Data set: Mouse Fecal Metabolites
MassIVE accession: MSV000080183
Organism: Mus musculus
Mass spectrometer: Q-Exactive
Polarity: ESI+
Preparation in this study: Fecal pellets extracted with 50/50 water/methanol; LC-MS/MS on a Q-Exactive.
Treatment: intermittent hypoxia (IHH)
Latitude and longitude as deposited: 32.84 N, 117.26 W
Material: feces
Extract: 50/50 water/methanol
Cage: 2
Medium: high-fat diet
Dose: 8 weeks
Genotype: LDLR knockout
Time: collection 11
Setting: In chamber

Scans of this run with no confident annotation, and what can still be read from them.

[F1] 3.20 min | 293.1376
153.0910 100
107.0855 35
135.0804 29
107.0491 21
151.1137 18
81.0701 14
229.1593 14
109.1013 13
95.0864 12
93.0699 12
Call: C16H21O5+; most likely C16H20O5 as [M+H]+. No structure assigned.
Annotated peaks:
153.0910 C9H13O2+
135.0804 C9H11O+
109.1013 C8H13+
107.0855 C8H11+
107.0491 C7H7O+
95.0864 C7H11+
93.0699 C7H9+
81.0701 C6H9+

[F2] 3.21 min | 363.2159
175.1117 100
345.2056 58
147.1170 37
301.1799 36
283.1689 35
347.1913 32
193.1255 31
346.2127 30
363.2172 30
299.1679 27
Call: Neutral losses: H2O to 345.2056. By mass alone: 147.1170 C11H15+.

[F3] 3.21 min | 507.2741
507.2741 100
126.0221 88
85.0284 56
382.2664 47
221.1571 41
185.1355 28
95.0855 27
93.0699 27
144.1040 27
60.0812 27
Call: C23H43N2O8S+; most likely C23H42N2O8S as [M+H]+. No structure assigned.
Annotated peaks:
507.2741 C23H43N2O8S+ precursor
221.1571 C11H25O2S+
185.1355 C11H21S+
126.0221 C2H8NO3S+
95.0855 C7H11+
93.0699 C7H9+
85.0284 C4H5O2+
60.0812 C3H10N+
Structure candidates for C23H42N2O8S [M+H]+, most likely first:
C[N+](C)(C)CC(CC(=O)[O-])OC(=O)CCCCCCCC=CCCCC(=O)NCCS(=O)(=O)O (in silico) 11%
none of these 89%

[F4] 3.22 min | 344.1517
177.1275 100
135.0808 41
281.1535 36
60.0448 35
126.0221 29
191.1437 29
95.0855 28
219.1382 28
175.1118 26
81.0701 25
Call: C16H26NO5S+; most likely C16H25NO5S as [M+H]+. No structure assigned.
Annotated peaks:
219.1382 C14H19O2+
191.1437 C13H19O+
177.1275 C12H17O+
175.1118 C12H15O+
135.0808 C9H11O+
126.0221 C2H8NO3S+
95.0855 C7H11+
81.0701 C6H9+
60.0448 C2H6NO+

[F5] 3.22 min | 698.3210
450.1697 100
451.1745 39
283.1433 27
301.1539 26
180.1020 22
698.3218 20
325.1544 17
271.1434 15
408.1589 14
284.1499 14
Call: C35H48N5O8S+; most likely C35H47N5O8S as [M+H]+. No structure assigned.
Annotated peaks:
698.3218 C35H48N5O8S+ precursor
450.1697 C21H28N3O6S+
408.1589 C19H26N3O5S+
180.1020 C10H14NO2+

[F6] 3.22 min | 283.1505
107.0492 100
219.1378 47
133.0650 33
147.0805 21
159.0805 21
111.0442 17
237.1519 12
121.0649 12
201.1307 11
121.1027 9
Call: Not annotated.

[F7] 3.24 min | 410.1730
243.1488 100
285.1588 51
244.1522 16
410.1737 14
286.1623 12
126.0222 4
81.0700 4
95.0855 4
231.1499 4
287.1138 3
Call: Tentative composition C19H28N3O5S+.
Annotated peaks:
410.1737 C19H28N3O5S+ precursor
285.1588 C17H21N2O2+
243.1488 C15H19N2O+
126.0222 C2H8NO3S+
81.0700 C6H9+

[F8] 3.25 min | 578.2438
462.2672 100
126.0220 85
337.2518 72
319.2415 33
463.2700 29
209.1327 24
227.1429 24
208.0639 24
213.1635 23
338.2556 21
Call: Tentatively 3-Sulfocholyltaurine, CC(CCC(=O)NCCS(=O)(=O)O)C1CCC2C3C(O)CC4CC(OS(=O)(=O)O)CCC4(C)C3CC(O)C12C or a related isomer (C26H45NO10S2, [M+H-H2O]+).
Annotated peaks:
462.2672 C22H40NO9+
337.2518 C24H33O+
319.2415 C24H31+
227.1429 C16H19O+
213.1635 C16H21+
209.1327 C16H17+
208.0639 C7H14NO4S+
126.0220 C2H8NO3S+
Structure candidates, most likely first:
3-Sulfocholyltaurine, CC(CCC(=O)NCCS(=O)(=O)O)C1CCC2C3C(O)CC4CC(OS(=O)(=O)O)CCC4(C)C3CC(O)C12C as [M+H-H2O]+ 20%
CC(CCC(=O)NCCS(=O)(=O)O)C1CCC2C3C(OS(=O)(=O)O)CC4CC(O)CCC4(C)C3CC(O)C12C as [M+H-H2O]+ 7%
CC(CCC(=O)NCCS(=O)(=O)O)C1CCC2C3C(O)C=C4CC(OS(=O)(=O)O)CCC4(C)C3CCC12C as [M+H]+ 6%
none of these 67%

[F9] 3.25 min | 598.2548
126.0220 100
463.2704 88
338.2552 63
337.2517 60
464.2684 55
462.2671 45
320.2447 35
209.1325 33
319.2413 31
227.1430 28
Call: No confident match or formula.

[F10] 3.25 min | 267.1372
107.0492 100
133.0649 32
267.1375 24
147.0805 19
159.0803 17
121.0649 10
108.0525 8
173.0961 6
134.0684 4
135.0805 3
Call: C18H19O2+; most likely C18H18O2 as [M+H]+. No structure assigned.
Annotated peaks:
267.1375 C18H19O2+ precursor
173.0961 C12H13O+ (loss of C6H6O)
159.0803 C11H11O+
147.0805 C10H11O+
133.0649 C9H9O+
121.0649 C8H9O+
107.0492 C7H7O+
Structure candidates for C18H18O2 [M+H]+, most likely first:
4b,5,6,10b,11,12-hexahydrochrysene-2,8-diol, Oc1ccc2c(c1)CCC1c3ccc(O)cc3CCC21 8%
Oc1ccc2c(c1)CCC1(C2)Cc2ccc(O)cc2C1 5%
Oc1ccc2c(c1)CC1(CC2)Cc2ccc(O)cc2C1 4%
none of these 83%

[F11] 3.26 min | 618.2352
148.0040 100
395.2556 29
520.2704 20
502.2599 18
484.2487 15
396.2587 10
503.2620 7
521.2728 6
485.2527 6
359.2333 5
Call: Tentatively 3-Sulfocholyltaurine, CC(CCC(=O)NCCS(=O)(=O)O)C1CCC2C3C(O)CC4CC(OS(=O)(=O)O)CCC4(C)C3CC(O)C12C or a related isomer (C26H45NO10S2, [M+Na]+).
Annotated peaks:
520.2704 C26H43NNaO6S+ (loss of H2O4S)
Structure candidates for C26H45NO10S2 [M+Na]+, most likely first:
3-Sulfocholyltaurine, CC(CCC(=O)NCCS(=O)(=O)O)C1CCC2C3C(O)CC4CC(OS(=O)(=O)O)CCC4(C)C3CC(O)C12C 14%
CC(CCC(=O)NCCS(=O)(=O)O)C1CCC2C3C(OS(=O)(=O)O)CC4CC(O)CCC4(C)C3CC(O)C12C 9%
CC(CCC(=O)NCCS(=O)(=O)O)C1CCC2C3C(OS(=O)(=O)O)C(O)C4CC(O)CCC4(C)C3CCC12C 7%
none of these 70%

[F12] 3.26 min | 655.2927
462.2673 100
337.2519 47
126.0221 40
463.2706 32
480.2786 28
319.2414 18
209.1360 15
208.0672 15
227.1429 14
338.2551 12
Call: C28H51N2O11S2+; most likely C28H47NO11S2 as [M+NH4]+. No structure assigned.
Annotated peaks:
227.1429 C16H19O+
209.1360 C13H21S+
208.0672 C10H12N2OS+•
126.0221 C2H8NO3S+

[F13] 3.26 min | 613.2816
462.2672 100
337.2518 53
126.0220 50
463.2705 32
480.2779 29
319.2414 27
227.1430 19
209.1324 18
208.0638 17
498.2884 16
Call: Tentatively 3-Sulfocholyltaurine, CC(CCC(=O)NCCS(=O)(=O)O)C1CCC2C3C(O)CC4CC(OS(=O)(=O)O)CCC4(C)C3CC(O)C12C or a related isomer (C26H45NO10S2, [M+NH4]+).
Annotated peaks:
480.2779 C22H42NO10+
462.2672 C22H40NO9+
227.1430 C16H19O+
208.0638 C7H14NO4S+
126.0220 C2H8NO3S+
Structure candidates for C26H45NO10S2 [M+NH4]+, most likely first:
3-Sulfocholyltaurine, CC(CCC(=O)NCCS(=O)(=O)O)C1CCC2C3C(O)CC4CC(OS(=O)(=O)O)CCC4(C)C3CC(O)C12C 28%
CC(CCC(=O)NCCS(=O)(=O)O)C1CCC2C3C(OS(=O)(=O)O)CC4CC(O)CCC4(C)C3CC(O)C12C 14%
CC(CCC(=O)NCCS(=O)(=O)O)C1CCC2C3C(O)CC4CC(O)CCC4(C)C3CC(OS(=O)(=O)O)C12C (in silico) 3%
none of these 55%

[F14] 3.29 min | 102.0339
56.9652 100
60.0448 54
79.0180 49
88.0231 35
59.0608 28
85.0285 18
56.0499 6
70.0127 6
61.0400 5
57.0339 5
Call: Unknown.

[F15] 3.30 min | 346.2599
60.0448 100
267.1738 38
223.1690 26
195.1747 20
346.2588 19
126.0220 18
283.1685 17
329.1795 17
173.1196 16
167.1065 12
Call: Tentative composition C18H36NO5+. A better scan would help confirm this.
Annotated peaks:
346.2588 C18H36NO5+ precursor
195.1747 C13H23O+
173.1196 C12H15N+•
167.1065 C10H15O2+
60.0448 C2H6NO+

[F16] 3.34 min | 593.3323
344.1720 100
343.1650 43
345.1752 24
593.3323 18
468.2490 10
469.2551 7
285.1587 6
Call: C33H45N4O6+; most likely C33H44N4O6 as [M+H]+. No structure assigned.
Annotated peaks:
593.3323 C33H45N4O6+ precursor
468.2490 C26H34N3O5+
344.1720 C19H24N2O4+•
343.1650 C19H23N2O4+
285.1587 C17H21N2O2+
Structure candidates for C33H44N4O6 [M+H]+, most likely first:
CCC1=C(C)C(Cc2[nH]c(C=C3N=C(CC4NC(=O)C(C)C4CC)C(C)=C3CCC(=O)O)c(CCC(=O)O)c2C)NC1=O (in silico) 16%
none of these 84%

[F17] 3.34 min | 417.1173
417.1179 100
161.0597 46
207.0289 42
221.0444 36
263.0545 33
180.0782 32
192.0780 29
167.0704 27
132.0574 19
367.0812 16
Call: No confident match or formula.

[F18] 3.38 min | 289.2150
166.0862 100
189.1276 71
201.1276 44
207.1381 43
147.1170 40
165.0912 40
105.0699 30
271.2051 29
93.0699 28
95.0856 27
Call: Tentative composition C19H29O2+. A better scan would help confirm this.
Annotated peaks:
271.2051 C19H27O+ (loss of H2O)
207.1381 C13H19O2+ (loss of C6H10)
201.1276 C14H17O+ (loss of C5H12O)
189.1276 C13H17O+
165.0912 C10H13O2+
147.1170 C11H15+
105.0699 C8H9+
95.0856 C7H11+
93.0699 C7H9+

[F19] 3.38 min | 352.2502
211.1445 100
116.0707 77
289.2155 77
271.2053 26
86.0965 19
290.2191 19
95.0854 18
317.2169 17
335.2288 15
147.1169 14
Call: Tentative composition C20H34NO4+.
Annotated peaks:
289.2155 C19H29O2+ (loss of CH5NO2)
271.2053 C19H27O+ (loss of CH7NO3)
147.1169 C11H15+
95.0854 C7H11+

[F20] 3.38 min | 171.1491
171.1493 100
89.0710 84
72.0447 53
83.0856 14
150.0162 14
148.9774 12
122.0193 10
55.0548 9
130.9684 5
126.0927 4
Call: Tentatively 3-Cyclohexyl-1,1-dimethylurea, CN(C)C(=O)NC1CCCCC1 (C9H18N2O, [M+H]+).
Annotated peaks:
171.1493 C9H19N2O+ precursor
89.0710 C3H9N2O+ (loss of C6H10)
83.0856 C6H11+ (loss of C3H8N2O)
72.0447 C3H6NO+ (loss of C6H13N)
55.0548 C4H7+
Structure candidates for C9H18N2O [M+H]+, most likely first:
3-Cyclohexyl-1,1-dimethylurea, CN(C)C(=O)NC1CCCCC1 62%
none of these 38%

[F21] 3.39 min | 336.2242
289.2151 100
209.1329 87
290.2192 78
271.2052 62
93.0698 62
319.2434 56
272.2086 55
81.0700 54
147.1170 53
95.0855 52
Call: Composition C20H31O4+; not identified further. What was isolated is the M+1 isotope of that ion.

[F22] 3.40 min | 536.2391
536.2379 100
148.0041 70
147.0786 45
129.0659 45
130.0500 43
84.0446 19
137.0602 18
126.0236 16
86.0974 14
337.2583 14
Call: Tentative composition C21H38N5O9S+. The call may need more than this one scan.
Annotated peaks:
536.2379 C21H38N5O9S+ precursor
147.0786 C8H9N3+•
137.0602 C8H9O2+
130.0500 C5H8NO3+
129.0659 C5H9N2O2+
126.0236 C5H6N2S+•
86.0974 C5H12N+
84.0446 C4H6NO+

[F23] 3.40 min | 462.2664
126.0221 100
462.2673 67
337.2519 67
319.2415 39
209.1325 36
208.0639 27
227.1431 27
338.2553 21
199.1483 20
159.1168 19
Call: Tentative composition C26H40NO4S+.
Annotated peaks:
462.2673 C26H40NO4S+ precursor
337.2519 C24H33O+
319.2415 C24H31+
227.1431 C16H19O+
209.1325 C16H17+
208.0639 C7H14NO4S+
199.1483 C15H19+
159.1168 C12H15+
126.0221 C2H8NO3S+

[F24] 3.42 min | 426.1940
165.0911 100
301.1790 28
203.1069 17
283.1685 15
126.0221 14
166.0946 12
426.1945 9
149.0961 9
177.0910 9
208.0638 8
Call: C21H32NO6S+; most likely C21H31NO6S as [M+H]+. No structure assigned.
Annotated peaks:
426.1945 C21H32NO6S+ precursor
301.1790 C19H25O3+
283.1685 C19H23O2+
208.0638 C7H14NO4S+
203.1069 C13H15O2+
177.0910 C11H13O2+
165.0911 C10H13O2+
149.0961 C10H13O+
126.0221 C2H8NO3S+

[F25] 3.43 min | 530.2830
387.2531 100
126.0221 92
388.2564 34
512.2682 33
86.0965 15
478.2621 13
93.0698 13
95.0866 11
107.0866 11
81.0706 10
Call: By mass alone: 107.0866 C8H11+, 95.0866 C7H11+, 93.0698 C7H9+, 86.0965 C5H12N+, 81.0706 C6H9+.

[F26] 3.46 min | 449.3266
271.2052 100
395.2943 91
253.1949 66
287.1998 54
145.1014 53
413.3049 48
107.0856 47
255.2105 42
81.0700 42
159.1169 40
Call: Ranked ion formulas (unconfirmed): C28H41N4O+ 0.09. Neutral losses: 2 H2O to 413.3049, 3 H2O to 395.2943. By mass alone: 159.1169 C12H15+, 145.1014 C11H13+, 107.0856 C8H11+, 81.0700 C6H9+.

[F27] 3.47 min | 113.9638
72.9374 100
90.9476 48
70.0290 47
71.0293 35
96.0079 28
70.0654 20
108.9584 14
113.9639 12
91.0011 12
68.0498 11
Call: Probably not a sample metabolite as such: iron adduct ion, FeC2H4NO+.

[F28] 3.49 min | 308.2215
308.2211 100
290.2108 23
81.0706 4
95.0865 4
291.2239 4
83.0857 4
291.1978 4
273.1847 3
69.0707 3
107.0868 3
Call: C18H30NO3+; most likely C18H29NO3 as [M+H]+. No structure assigned.
Annotated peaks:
308.2211 C18H30NO3+ precursor
290.2108 C18H28NO2+ (loss of H2O)
273.1847 C18H25O2+ (loss of H2O + NH3)
95.0865 C7H11+
83.0857 C6H11+
81.0706 C6H9+
69.0707 C5H9+

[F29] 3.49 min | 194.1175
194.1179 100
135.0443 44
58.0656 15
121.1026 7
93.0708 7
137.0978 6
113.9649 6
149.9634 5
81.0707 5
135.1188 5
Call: C11H16NO2+; most likely C11H15NO2 as [M+H]+. No structure assigned. A better scan would help confirm this.
Annotated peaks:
194.1179 C11H16NO2+ precursor
135.0443 C8H7O2+ (loss of C3H9N)
93.0708 C7H9+
81.0707 C6H9+
58.0656 C3H8N+

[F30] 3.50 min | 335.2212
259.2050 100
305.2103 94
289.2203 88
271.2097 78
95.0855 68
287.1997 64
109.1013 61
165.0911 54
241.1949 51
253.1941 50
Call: Neutral losses: CH2O to 305.2103. By mass alone: 109.1013 C8H13+, 95.0855 C7H11+.

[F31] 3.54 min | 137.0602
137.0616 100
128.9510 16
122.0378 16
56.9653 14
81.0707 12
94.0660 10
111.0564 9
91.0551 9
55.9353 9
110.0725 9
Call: Neutral losses: CH2O2 to 91.0551. By mass alone: 91.0551 C7H7+, 81.0707 C6H9+. Often a marker: 91.0551 (benzyl or tropylium); isomers are possible.

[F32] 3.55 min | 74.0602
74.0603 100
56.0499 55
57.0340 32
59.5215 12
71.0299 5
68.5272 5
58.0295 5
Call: C3H8NO+; most likely C3H7NO as [M+H]+. No structure assigned.
Annotated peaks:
74.0603 C3H8NO+ precursor
58.0295 C2H4NO+ (loss of CH4)
57.0340 C3H5O+ (loss of NH3)
56.0499 C3H6N+ (loss of H2O)
Structure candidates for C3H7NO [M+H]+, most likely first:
Aminoacetone, CC(=O)CN 27%
Propanamide, CCC(N)=O 4%
3-Aminopropanal, NCCC=O 3%
none of these 66%

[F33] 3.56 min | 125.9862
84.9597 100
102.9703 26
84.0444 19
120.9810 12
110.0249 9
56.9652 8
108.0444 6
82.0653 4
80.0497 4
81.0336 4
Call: Probably not a sample metabolite as such: calcium adduct ion, CaC3H4NO2+.

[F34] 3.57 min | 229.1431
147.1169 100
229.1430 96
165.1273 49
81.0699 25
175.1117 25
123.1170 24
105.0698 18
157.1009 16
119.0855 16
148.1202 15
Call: Probably FA 12:2;O2, C12H20O4, as [M+H]+.
Annotated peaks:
229.1430 C12H21O4+ precursor
175.1117 C12H15O+ (loss of 3 H2O)
165.1273 C11H17O+ (loss of CH2O2 + H2O)
157.1009 C12H13+ (loss of H8O4)
147.1169 C11H15+ (loss of CH6O4)
123.1170 C9H15+
119.0855 C9H11+
105.0698 C8H9+
81.0699 C6H9+
